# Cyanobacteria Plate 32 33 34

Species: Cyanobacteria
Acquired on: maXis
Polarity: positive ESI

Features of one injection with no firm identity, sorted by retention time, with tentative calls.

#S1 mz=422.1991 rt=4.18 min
152.0525 100
153.0585 23
168.0476 42 C8H10NOS+
169.0543 35 C8H11NOS+•
178.0678 30
182.0623 21 C9H12NOS+
184.0419 34 C8H10NO2S+
198.0585 20 C9H12NO2S+
208.0799 30 C11H14NOS+
220.0786 31 C12H14NOS+
238.0915 26
390.2075 20
404.1910 16 C22H30NO4S+
422.1991 45 C22H32NO5S+ (precursor)
Ion formula probably C22H32NO5S+.

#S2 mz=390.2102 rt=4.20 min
97.0103 20 C5H5S+
138.0374 20 C7H8NS+
152.0518 17
153.0614 17
166.0683 42
178.0691 100
192.0845 23 C11H14NS+
220.0792 19 C12H14NOS+
280.1347 22 C15H22NO2S+
340.1717 21 C21H26NOS+
342.1875 17 C21H28NOS+
372.1991 24 C22H30NO2S+
374.2158 64
390.2113 22 C22H32NO3S+ (precursor)
Ion formula probably C22H32NO3S+.

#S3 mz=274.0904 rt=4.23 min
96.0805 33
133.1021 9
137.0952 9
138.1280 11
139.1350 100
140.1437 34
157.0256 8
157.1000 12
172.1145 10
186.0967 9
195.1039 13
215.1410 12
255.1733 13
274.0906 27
Low-mass fragments fit 133.1021 C10H13+, 96.0805 C6H10N+.
